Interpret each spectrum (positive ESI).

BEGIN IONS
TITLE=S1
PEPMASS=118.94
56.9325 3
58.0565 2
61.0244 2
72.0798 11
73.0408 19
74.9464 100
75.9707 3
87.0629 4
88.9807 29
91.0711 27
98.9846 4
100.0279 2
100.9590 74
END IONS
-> Likely inorganic or metal-containing ion. (p = 0.80). Eluted at 334 s.

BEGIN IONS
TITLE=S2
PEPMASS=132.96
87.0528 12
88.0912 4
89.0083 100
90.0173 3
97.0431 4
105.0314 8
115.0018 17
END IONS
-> Likely inorganic or metal-containing ion. This scan alone may not settle the call. (p = 0.78). Eluted at 335 s.

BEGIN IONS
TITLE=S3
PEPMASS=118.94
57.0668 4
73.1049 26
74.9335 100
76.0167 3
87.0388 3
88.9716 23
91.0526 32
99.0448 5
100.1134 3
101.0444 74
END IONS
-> Likely inorganic or metal-containing ion. This scan alone may not settle the call. (p = 0.78). Eluted at 335 s.

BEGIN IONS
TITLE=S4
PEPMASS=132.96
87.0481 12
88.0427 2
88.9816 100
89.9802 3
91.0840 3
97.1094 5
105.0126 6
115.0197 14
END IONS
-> Likely inorganic or metal-containing ion. This scan alone may not settle the call. (p = 0.78). Eluted at 336 s.

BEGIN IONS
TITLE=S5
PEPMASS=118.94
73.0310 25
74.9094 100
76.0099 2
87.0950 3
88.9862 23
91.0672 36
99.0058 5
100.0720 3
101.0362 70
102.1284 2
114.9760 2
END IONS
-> Likely inorganic or metal-containing ion. This scan alone may not settle the call. (p = 0.78). Eluted at 336 s.

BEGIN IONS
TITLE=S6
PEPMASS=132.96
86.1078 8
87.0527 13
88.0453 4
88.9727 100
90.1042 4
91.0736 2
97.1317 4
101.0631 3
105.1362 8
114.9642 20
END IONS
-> Likely inorganic or metal-containing ion. This scan alone may not settle the call. (p = 0.78). Eluted at 337 s.

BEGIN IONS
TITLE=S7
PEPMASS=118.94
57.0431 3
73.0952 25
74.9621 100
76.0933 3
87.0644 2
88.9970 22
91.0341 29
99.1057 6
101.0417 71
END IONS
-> Likely inorganic or metal-containing ion. This scan alone may not settle the call. (p = 0.78). Eluted at 337 s.

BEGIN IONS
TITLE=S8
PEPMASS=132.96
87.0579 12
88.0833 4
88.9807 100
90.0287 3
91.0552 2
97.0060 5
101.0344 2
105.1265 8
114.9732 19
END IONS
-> Likely inorganic or metal-containing ion. (p = 0.80). Eluted at 338 s.

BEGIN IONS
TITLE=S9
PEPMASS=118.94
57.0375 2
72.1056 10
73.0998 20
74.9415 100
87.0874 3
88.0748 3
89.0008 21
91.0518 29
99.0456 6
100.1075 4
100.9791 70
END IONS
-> Likely inorganic or metal-containing ion. This scan alone may not settle the call. (p = 0.78). Eluted at 338 s.

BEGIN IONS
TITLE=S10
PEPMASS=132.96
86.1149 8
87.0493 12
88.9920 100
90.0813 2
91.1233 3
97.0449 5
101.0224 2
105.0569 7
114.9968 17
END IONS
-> Likely inorganic or metal-containing ion. This scan alone may not settle the call. (p = 0.78). Eluted at 339 s.

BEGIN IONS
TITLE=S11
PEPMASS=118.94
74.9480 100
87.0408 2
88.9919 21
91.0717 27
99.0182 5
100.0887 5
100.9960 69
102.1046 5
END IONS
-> Likely inorganic or metal-containing ion. This scan alone may not settle the call. (p = 0.78). Eluted at 339 s.

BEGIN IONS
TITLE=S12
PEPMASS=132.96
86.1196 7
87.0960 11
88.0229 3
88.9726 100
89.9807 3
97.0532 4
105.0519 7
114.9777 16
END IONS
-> Likely inorganic or metal-containing ion. This scan alone may not settle the call. (p = 0.78). Eluted at 340 s.

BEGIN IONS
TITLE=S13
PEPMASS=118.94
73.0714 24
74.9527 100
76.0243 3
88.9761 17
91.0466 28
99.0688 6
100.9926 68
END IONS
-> Likely inorganic or metal-containing ion. This scan alone may not settle the call. (p = 0.78). Eluted at 340 s.

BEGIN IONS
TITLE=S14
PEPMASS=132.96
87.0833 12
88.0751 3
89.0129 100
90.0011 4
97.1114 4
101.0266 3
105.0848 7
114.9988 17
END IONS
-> Likely inorganic or metal-containing ion. This scan alone may not settle the call. (p = 0.78). Eluted at 341 s.

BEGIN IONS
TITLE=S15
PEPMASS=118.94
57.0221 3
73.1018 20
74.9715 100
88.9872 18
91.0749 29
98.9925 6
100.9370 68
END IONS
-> Likely inorganic or metal-containing ion. This scan alone may not settle the call. (p = 0.78). Eluted at 341 s.

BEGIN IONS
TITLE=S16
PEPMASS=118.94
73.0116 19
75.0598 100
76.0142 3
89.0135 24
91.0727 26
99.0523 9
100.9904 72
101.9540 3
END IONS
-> Likely inorganic or metal-containing ion. This scan alone may not settle the call. (p = 0.78). Eluted at 343 s.

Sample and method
Instrument: LTQ Orbitrap Velos (Thermo Scientific)
Preparation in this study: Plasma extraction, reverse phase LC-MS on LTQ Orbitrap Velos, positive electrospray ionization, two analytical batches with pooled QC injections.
Run details: run type: pooled QC
Project: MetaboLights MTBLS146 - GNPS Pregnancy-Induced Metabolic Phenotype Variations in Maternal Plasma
